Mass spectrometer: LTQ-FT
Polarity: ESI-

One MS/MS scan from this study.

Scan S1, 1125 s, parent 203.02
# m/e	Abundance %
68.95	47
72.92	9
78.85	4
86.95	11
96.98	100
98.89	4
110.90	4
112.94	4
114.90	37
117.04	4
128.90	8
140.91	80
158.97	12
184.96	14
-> Best ion formula, uncertain: C7H7O7-. This spectrum alone may not be enough to confirm it.
